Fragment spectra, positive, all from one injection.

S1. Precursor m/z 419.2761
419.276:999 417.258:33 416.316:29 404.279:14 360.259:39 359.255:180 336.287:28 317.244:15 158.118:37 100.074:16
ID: Best ion formula, uncertain: C23H40NaO5+. RT 5.0 min.
Annotated peaks: 419.276: C23H40NaO5+ precursor; 359.255: C21H36NaO3+ loss of C2H4O2; 317.244: C19H34NaO2+ loss of C4H6O3

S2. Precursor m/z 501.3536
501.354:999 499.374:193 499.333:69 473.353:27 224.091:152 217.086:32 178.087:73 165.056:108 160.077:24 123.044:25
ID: Best ion formula, uncertain: C29H50NaO5+. This spectrum alone may not be enough to confirm it. RT 5.1 min.

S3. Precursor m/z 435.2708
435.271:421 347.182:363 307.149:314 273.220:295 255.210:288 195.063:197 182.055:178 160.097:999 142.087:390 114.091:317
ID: Best ion formula, uncertain: C23H40NaO6+. A better scan would help confirm this. RT 5.2 min.

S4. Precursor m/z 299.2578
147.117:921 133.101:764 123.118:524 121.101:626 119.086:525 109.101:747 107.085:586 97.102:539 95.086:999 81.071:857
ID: A weak lead: FA 18:1;O, C18H34O3, [M+H]+. RT 5.2 min.
Annotated peaks: 147.117: C11H15+ loss of C7H20O3; 133.101: C10H13+ loss of C8H22O3; 123.118: C9H15+ loss of C9H20O3; 119.086: C9H11+ loss of C9H24O3; 109.101: C8H13+ loss of C10H22O3; 107.085: C8H11+ loss of C10H24O3; 97.102: C7H13+; 95.086: C7H11+; 81.071: C6H9+

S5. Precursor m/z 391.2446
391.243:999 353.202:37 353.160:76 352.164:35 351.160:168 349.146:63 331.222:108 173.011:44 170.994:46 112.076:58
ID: No confident formula. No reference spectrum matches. RT 5.4 min.

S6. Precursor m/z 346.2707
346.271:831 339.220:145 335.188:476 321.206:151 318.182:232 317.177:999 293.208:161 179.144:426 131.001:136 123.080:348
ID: The ion is C20H37NNaO2+. Another ion of the same compound would help confirm this. Much of the strong signal is not assigned to this ion. RT 5.6 min.

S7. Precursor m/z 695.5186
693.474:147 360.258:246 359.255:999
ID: Best ion formula, uncertain: C42H72NaO6+. RT 5.7 min.
Annotated peaks: 359.255: C21H36NaO3+

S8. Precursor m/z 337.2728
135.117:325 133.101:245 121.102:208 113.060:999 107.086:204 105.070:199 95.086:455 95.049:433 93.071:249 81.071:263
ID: Best ion formula, uncertain: C21H37O3+. RT 5.7 min.
Annotated peaks: 133.101: C10H13+; 113.060: C6H9O2+; 107.086: C8H11+; 105.070: C8H9+; 95.086: C7H11+; 95.049: C6H7O+; 93.071: C7H9+; 81.071: C6H9+

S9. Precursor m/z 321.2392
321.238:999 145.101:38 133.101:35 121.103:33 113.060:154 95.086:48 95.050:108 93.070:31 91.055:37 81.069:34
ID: [M+Na]+ of C18H34O3; best candidate, uncertain: 10-Oxooctadecanoic acid, CCCCCCCCC(=O)CCCCCCCCC(=O)O. Class: Fatty Acyls. Another ion of the same compound would help confirm this. RT 5.7 min.
Annotated peaks: 321.238: C18H34NaO3+ precursor; 145.101: C11H13+ loss of C7H21NaO3; 133.101: C10H13+ loss of C8H21NaO3; 113.060: C6H9O2+; 95.086: C7H11+; 95.050: C6H7O+; 93.070: C7H9+; 91.055: C7H7+; 81.069: C6H9+

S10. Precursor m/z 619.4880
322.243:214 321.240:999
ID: Best ion formula, uncertain: C36H68NaO6+. RT 5.7 min.
Annotated peaks: 321.240: C18H34NaO3+

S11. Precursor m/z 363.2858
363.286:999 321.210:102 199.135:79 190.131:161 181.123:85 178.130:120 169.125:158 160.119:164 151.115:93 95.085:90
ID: The ion is C21H40NaO3+. Another ion of the same compound would help confirm this. RT 5.8 min.

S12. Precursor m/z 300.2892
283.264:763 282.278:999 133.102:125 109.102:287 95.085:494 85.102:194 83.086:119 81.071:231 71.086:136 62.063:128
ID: [M+H]+ of C18H37NO2; probably Palmitoylethanolamide, CCCCCCCCCCCCCCCC(=O)NCCO or a near isomer. Class: Organonitrogen compounds. RT 5.9 min.
Annotated peaks: 283.264: C18H35O2+ loss of NH3; 282.278: C18H36NO+ loss of H2O; 133.102: C10H13+ loss of C8H25NO2; 109.102: C8H13+ loss of C10H25NO2; 95.085: C7H11+; 85.102: C6H13+; 83.086: C6H11+; 81.071: C6H9+; 71.086: C5H11+
Structure candidates for C18H37NO2 [M+H]+, most likely first: Palmitoylethanolamide, CCCCCCCCCCCCCCCC(=O)NCCO 0.72; 2-aminoethyl hexadecanoate, CCCCCCCCCCCCCCCC(=O)OCCN 0.04; other 0.24

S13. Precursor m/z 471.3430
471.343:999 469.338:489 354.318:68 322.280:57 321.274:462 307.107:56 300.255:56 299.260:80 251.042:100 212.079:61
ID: Best ion formula, uncertain: C28H48NaO4+. A better scan would help confirm this. RT 5.9 min.

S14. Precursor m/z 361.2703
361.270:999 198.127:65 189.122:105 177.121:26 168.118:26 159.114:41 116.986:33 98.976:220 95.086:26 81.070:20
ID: By mass alone: 95.086 C7H11+, 81.070 C6H9+. No confident formula. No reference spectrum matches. RT 5.9 min.

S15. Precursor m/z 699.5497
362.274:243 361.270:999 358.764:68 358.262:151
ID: Tentative formulas, best first: C39H75N2O8+, score 0.09. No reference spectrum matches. RT 6.0 min.
